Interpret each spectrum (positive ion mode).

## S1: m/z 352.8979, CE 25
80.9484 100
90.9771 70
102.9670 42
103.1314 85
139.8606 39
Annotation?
Reads as inorganic or metal-containing ion. Retention time: 867 s.

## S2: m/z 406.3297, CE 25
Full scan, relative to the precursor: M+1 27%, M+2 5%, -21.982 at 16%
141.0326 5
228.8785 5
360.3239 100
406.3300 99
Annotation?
Best ion formula, uncertain: C23H45NNaO3+. Retention time: 868 s.

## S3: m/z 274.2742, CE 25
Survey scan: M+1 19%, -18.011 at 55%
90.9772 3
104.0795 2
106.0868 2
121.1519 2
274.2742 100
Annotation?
Best ion formula, uncertain: C16H36NO2+. Retention time: 868 s.

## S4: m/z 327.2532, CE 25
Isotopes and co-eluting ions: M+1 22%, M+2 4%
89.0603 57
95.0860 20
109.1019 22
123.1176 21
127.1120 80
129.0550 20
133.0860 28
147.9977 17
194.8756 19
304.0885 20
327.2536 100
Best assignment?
The ion is C19H35O4+. This scan alone may not settle the call. Retention time: 868 s.
Assigned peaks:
  m/z 95.0860 C7H11+
  m/z 109.1019 C8H13+
  m/z 123.1176 C9H15+
  m/z 127.1120 C8H15O+
  m/z 129.0550 C6H9O3+
  m/z 327.2536 precursor

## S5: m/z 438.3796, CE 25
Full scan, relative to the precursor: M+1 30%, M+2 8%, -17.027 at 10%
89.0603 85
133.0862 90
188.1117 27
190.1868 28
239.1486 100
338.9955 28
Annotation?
Best ion formula, uncertain: C23H52NO6+. This scan alone may not settle the call. Retention time: 869 s.

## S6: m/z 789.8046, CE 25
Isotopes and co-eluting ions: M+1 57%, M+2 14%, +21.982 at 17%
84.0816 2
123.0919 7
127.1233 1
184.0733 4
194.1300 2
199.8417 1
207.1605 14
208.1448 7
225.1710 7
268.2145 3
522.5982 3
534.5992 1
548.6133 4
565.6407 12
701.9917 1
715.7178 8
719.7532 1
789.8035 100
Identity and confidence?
Small ions: 127.1233 C7H15N2+, 123.0919 C7H11N2+, 84.0816 C5H10N+. Retention time: 869 s.

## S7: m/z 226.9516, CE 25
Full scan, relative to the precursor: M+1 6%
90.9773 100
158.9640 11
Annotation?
Probably not a sample metabolite as such: salt cluster ion, C3HO4F3Na3+. Retention time: 870 s.

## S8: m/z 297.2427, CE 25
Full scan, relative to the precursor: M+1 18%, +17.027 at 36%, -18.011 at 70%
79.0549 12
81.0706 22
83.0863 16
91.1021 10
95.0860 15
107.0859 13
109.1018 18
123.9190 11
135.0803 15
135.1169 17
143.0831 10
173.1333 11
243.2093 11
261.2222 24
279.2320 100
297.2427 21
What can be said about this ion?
The ion is C18H33O3+. Retention time: 870 s.
Assigned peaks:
  m/z 79.0549 C6H7+
  m/z 81.0706 C6H9+
  m/z 83.0863 C6H11+
  m/z 95.0860 C7H11+
  m/z 107.0859 C8H11+
  m/z 109.1018 C8H13+
  m/z 135.0803 C9H11O+
  m/z 135.1169 C10H15+
  m/z 261.2222 C18H29O+ (2 H2O lost)
  m/z 297.2427 precursor

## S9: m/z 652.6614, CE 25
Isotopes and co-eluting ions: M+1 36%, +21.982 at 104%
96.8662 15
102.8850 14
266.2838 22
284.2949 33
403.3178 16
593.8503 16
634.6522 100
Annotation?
The ion is C42H86NO3+. This scan alone may not settle the call. Retention time: 870 s.

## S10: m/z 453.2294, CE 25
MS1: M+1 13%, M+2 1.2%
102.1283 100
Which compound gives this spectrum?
Small ions: 102.1283 C6H16N+. Retention time: 871 s.

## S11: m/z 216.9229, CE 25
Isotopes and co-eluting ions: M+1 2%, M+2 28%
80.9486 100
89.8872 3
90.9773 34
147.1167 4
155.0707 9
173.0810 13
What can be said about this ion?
Probably not a sample metabolite as such: salt cluster ion, C2H2O4ClNa4+. Retention time: 872 s.

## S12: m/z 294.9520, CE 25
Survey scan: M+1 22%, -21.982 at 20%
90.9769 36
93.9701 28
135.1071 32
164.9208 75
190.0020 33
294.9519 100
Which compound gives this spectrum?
Reads as inorganic or metal-containing ion. Retention time: 872 s.

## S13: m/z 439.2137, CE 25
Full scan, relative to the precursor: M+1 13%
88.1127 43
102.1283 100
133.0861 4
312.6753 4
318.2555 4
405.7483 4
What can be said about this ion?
Small ions: 102.1283 C6H16N+, 88.1127 C5H14N+. Retention time: 873 s.

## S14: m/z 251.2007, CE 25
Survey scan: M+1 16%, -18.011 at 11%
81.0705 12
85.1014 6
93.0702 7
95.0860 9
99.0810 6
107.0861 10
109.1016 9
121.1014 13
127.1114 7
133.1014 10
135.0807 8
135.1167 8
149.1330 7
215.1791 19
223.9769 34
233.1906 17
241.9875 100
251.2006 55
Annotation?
The ion is C16H27O2+. Retention time: 873 s.

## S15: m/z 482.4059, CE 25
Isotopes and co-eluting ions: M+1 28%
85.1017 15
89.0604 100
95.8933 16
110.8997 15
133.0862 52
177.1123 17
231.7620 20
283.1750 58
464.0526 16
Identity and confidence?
[M+NH4]+ of C25H52O7; a weak lead is CCCCCCCCCCCCCOCCOCCOCCOCCOCCOCCO or something close to it. Likely class: Organooxygen compounds. Retention time: 873 s.
Assigned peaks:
  m/z 85.1017 C6H13+
Chance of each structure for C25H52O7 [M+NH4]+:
  CCCCCCCCCCCCCOCCOCCOCCOCCOCCOCCO (31%)
  not listed (69%)

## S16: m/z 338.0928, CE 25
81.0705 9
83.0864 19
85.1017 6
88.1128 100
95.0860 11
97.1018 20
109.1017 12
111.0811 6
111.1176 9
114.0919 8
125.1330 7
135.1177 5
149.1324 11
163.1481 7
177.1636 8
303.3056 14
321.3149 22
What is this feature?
Small ions: 135.1177 C10H15+, 125.1330 C9H17+, 114.0919 C6H12NO+, 111.1176 C8H15+, 111.0811 C7H11O+, 109.1017 C8H13+, 97.1018 C7H13+, 95.0860 C7H11+, 88.1128 C5H14N+, 85.1017 C6H13+, 83.0864 C6H11+, 81.0705 C6H9+. The spectrum may be mixed. Retention time: 874 s.

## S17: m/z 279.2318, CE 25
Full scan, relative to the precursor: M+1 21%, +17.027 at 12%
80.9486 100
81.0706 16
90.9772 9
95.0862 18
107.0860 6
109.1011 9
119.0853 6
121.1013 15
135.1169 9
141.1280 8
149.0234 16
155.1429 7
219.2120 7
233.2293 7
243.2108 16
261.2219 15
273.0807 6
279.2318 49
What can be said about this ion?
The ion is C18H31O2+. This scan alone may not settle the call. Retention time: 875 s.

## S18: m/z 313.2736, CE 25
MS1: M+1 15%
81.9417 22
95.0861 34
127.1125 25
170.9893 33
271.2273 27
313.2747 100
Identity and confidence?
Best ion formula, uncertain: C19H37O3+. Retention time: 875 s.
Assigned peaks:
  m/z 95.0861 C7H11+
  m/z 127.1125 C8H15O+
  m/z 271.2273 C16H31O3+ (C3H6 lost)
  m/z 313.2747 precursor
Chance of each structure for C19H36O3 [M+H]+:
  methyl 17-oxooctadecanoate, COC(=O)CCCCCCCCCCCCCCCC(C)=O (12%)
  methyl 14-oxooctadecanoate, CCCCC(=O)CCCCCCCCCCCCC(=O)OC (7%)
  methyl 15-oxooctadecanoate, CCCC(=O)CCCCCCCCCCCCCC(=O)OC (6%)
  not listed (75%)

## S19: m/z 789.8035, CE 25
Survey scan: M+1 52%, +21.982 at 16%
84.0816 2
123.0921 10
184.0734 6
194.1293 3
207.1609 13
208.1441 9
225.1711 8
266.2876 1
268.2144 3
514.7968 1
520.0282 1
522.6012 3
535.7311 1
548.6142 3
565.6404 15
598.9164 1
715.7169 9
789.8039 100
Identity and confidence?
Small ions: 123.0921 C7H11N2+, 84.0816 C5H10N+. Retention time: 876 s.

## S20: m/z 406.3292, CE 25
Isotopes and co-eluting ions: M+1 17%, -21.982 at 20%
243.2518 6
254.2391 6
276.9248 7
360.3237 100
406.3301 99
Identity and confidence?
Best ion formula, uncertain: C23H45NNaO3+. This scan alone may not settle the call. Retention time: 876 s.

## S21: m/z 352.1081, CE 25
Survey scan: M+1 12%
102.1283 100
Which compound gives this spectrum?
Small ions: 102.1283 C6H16N+. Retention time: 877 s.

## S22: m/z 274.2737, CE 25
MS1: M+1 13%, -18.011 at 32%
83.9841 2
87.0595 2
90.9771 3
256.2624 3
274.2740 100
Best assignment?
Best ion formula, uncertain: C16H36NO2+. This scan alone may not settle the call. Retention time: 877 s.

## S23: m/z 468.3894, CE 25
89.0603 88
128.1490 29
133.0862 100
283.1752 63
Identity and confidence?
Best ion formula, uncertain: C24H54NO7+. Likely class: Organooxygen compounds. Retention time: 877 s.
Chance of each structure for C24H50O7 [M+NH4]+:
  Hexaethylene glycol monododecyl ether, CCCCCCCCCCCCOCCOCCOCCOCCOCCOCCO (35%)
  not listed (65%)

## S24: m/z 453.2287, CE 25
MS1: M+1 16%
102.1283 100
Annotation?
Formula candidates: C28H29N4O2+ (69% of fragment height). Small ions: 102.1283 C6H16N+. Retention time: 878 s.

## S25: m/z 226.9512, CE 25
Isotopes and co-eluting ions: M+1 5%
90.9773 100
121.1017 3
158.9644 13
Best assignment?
Probably not a sample metabolite as such: salt cluster ion, C3HO4F3Na3+. Retention time: 878 s.

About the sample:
Species: Homo sapiens
Acquired on: Thermo Q Exactive Orbitrap
Sample metadata: blank or medium control
Genotype: control shRNA (shNC)
Medium: DMEM with 10% fetal bovine serum
Strain: RCC4
Material: renal cancer cells
Extract: methanol-chloroform lipid extraction
Method: positive ion mode
Study: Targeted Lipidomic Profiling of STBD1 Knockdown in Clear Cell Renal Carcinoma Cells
